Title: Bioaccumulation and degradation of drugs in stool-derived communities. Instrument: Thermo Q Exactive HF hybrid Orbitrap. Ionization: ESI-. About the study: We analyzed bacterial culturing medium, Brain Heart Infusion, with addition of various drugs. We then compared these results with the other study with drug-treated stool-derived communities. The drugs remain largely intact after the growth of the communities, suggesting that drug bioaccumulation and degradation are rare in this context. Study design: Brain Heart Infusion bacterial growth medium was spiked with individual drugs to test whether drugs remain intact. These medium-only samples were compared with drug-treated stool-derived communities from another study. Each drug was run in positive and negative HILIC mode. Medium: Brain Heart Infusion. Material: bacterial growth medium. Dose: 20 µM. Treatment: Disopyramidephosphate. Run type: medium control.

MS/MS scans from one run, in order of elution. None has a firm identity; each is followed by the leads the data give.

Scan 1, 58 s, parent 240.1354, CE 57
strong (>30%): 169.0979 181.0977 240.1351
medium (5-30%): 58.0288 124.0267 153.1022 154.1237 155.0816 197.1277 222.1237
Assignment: [M-H]- of C11H19N3O3; a weak lead is CC(C)CC1NC(=O)C(CCC(N)=O)NC1=O or something close to it.
Structure candidates for C11H19N3O3 [M-H]-, most likely first: CC(C)CC1NC(=O)C(CCC(N)=O)NC1=O: 0.51; 3-(5-butan-2-yl-3,6-dioxopiperazin-2-yl)propanamide, CCC(C)C1NC(=O)C(CCC(N)=O)NC1=O (in silico): 0.03; none of these: 0.46
Assigned peaks: 240.1351 precursor; 222.1237 C11H16N3O2- (H2O lost); 197.1277 C10H17N2O2- (HNCO lost); 181.0977 C9H13N2O2- (C2H5NO lost); 169.0979 C8H13N2O2- (C3H5NO lost); 155.0816 C7H11N2O2- (C4H7NO lost); 154.1237 C9H16NO- (C2H2N2O2 lost); 153.1022 C8H13N2O- (C3H5NO2 lost); 58.0288 C2H4NO-

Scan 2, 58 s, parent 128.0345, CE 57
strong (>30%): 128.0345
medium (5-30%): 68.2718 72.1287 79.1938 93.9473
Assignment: Composition C5H6NO3-; not identified further. A better scan would help confirm this.

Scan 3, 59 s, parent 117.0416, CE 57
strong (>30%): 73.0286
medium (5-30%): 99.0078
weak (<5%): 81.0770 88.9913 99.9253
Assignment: Reads as multiply charged ion. This ion alone may not settle the call. The spectrum may be mixed.

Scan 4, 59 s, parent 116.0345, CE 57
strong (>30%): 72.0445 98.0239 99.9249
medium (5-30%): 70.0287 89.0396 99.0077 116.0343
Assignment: Composition C4H6NO3-; not identified further. A better scan would help confirm this.
Assigned peaks: 116.0343 precursor; 99.0077 C4H3O3- (NH3 lost); 98.0239 C4H4NO2- (H2O lost); 72.0445 C3H6NO- (CO2 lost); 70.0287 C3H4NO- (CH2O2 lost)

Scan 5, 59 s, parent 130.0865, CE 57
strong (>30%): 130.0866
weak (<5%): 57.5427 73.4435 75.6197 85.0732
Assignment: Ion formula probably C6H12NO2-. A better scan would help confirm this.

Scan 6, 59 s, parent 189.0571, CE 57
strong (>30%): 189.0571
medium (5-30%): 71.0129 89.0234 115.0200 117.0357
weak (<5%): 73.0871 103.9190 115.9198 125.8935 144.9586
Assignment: Ranked ion formulas (unconfirmed): C8H13O3S- 0.60. Top candidate: [M-H]- of C8H14O3S. If C8H13O3S-: assigned ions: 117.0357 C5H9OS-, 115.0200 C5H7OS-, 89.0234 C3H5O3-, 71.0129 C3H3O2-.

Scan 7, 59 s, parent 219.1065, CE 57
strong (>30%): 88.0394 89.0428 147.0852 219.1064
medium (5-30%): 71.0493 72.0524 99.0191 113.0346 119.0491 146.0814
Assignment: Likely formula C9H17NO5 ([M-H]-, ion C9H16NO5-). The selected precursor is its M+1 isotope peak.

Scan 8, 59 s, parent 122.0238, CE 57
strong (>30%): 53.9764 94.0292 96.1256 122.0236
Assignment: Ion formula probably C6H4NO2-.

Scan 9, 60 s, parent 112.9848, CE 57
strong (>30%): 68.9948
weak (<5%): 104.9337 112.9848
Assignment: [M-H]- of C2HF3O2, probably Trifluoroacetic acid, O=C(O)C(F)(F)F. A better scan would help confirm this.
Structure candidates for C2HF3O2 [M-H]-, most likely first: Trifluoroacetic acid, O=C(O)C(F)(F)F: 0.77; none of these: 0.23
Assigned peaks: 112.9848 precursor; 68.9948 CF3- (CO2 lost)

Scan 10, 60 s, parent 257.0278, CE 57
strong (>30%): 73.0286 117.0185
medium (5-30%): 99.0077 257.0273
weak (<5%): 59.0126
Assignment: Ion formula probably C10H9O8-. A better scan would help confirm this.
Assigned peaks: 257.0273 precursor; 117.0185 C4H5O4-; 99.0077 C4H3O3-; 73.0286 C3H5O2-

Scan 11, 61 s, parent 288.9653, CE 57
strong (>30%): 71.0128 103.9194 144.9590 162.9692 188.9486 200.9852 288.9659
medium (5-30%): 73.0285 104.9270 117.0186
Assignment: Reads as inorganic or metal-containing ion.

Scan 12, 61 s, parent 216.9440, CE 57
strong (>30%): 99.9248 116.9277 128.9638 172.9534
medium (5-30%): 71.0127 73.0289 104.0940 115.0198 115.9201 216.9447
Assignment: Reads as inorganic or metal-containing ion.

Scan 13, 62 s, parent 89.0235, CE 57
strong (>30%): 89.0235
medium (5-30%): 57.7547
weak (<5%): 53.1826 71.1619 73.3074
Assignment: Composition C3H5O3-; not identified further. A better scan would help confirm this.

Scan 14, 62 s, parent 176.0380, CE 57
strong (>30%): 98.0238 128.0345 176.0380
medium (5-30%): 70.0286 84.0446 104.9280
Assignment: [M-H]- of C6H11NO3S, probably N-formyl-l-methionine, CSCCC(NC=O)C(=O)O.
Structure candidates for C6H11NO3S [M-H]-, most likely first: N-formyl-l-methionine, CSCCC(NC=O)C(=O)O: 0.74; none of these: 0.26
Assigned peaks: 176.0380 precursor; 128.0345 C5H6NO3- (CH4S lost); 98.0238 C4H4NO2- (C2H6OS lost); 84.0446 C4H6NO- (C2H4O2S lost); 70.0286 C3H4NO-

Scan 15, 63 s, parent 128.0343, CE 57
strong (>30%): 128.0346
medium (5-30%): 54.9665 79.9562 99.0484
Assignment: Ion formula probably C5H6NO3-.

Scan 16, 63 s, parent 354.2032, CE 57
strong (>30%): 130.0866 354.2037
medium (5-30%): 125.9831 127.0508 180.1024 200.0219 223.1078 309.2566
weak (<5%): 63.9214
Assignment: Ion formula probably C17H28N3O5-.
Assigned peaks: 354.2037 precursor; 223.1078 C11H15N2O3-; 180.1024 C10H14NO2-; 130.0866 C6H12NO2-; 127.0508 C5H7N2O2-; 125.9831 C4NO4-

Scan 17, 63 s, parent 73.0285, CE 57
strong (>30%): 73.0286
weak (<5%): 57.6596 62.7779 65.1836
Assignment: Composition C3H5O2-; not identified further. May be an in-source fragment.

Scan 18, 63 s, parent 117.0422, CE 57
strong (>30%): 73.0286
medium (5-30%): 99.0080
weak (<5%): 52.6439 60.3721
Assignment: Ion formula probably C2H5N4O2-. A better scan would help confirm this. The spectrum may be mixed.
Structure candidates for C2H6N4O2 [M-H]-, most likely first: Biurea, NC(=O)NNC(N)=O: 0.18; none of these: 0.82

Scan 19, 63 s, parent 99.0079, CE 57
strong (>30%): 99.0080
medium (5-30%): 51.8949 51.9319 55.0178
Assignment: Ion formula probably C4H3O3-.

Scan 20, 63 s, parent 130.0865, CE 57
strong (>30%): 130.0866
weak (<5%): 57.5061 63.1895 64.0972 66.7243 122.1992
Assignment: Ion formula probably C6H12NO2-. A better scan would help confirm this.

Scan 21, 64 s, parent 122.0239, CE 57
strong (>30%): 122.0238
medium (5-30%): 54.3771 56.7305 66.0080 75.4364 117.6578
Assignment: Ion formula probably C6H4NO2-. A better scan would help confirm this.

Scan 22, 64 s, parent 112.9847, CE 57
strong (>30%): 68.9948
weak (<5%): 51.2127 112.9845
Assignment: [M-H]- of C2HF3O2, probably Trifluoroacetic acid, O=C(O)C(F)(F)F. A better scan would help confirm this.
Structure candidates for C2HF3O2 [M-H]-, most likely first: Trifluoroacetic acid, O=C(O)C(F)(F)F: 0.76; none of these: 0.24
Assigned peaks: 112.9845 precursor; 68.9948 CF3- (CO2 lost)

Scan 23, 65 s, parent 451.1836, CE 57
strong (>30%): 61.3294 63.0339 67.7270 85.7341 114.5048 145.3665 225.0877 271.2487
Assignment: Composition C20H27N4O8-; not identified further. This ion alone may not settle the call. Much of the strong signal is not assigned to this ion.

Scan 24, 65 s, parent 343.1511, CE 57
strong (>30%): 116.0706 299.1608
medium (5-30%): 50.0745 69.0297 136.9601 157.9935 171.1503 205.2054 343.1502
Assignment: Ion formula probably C15H23N2O7-.
Assigned peaks: 343.1502 precursor; 299.1608 C14H23N2O5- (CO2 lost); 171.1503 C9H19N2O-; 116.0706 C5H10NO2-

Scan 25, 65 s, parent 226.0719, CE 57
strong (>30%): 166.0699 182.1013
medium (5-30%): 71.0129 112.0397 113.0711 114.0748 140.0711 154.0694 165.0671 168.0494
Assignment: Ion formula probably C10H12NO5-. This ion alone may not settle the call. The spectrum may be mixed.

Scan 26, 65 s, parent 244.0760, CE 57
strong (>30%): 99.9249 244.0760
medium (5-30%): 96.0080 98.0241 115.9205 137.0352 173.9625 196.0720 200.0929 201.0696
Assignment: Likely formula C9H15N3O3S ([M-H]-, ion C9H14N3O3S-). Much of the strong signal is not assigned to this ion.

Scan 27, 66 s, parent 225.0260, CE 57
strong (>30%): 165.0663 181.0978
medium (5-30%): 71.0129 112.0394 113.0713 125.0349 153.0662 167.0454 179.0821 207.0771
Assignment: No confident match or formula. The spectrum may be mixed.

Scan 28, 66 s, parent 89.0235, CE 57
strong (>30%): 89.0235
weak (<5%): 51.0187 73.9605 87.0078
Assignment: Ion formula probably C3H5O3-.

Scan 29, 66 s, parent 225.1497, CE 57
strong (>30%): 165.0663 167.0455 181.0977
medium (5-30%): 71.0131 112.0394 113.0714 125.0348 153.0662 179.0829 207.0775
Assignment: Unknown. The spectrum may be mixed.

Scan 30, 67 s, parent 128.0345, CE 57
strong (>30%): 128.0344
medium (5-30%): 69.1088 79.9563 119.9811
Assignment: Ion formula probably C5H6NO3-. A better scan would help confirm this.

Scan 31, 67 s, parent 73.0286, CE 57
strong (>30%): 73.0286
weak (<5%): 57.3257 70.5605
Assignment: Composition C3H5O2-; not identified further. May be an in-source fragment.

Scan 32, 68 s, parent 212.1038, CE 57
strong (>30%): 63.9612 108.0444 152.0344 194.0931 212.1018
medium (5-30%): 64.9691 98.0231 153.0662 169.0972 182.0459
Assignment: Mass differences fit H2O to 194.0931, HNCO to 169.0972.

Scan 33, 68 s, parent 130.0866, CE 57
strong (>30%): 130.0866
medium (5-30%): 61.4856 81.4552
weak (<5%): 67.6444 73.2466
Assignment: Ion formula probably C6H12NO2-. A better scan would help confirm this.

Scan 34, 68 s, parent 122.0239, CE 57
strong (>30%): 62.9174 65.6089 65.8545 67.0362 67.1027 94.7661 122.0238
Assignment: Ion formula probably C6H4NO2-. A better scan would help confirm this. Much of the strong signal is not assigned to this ion.
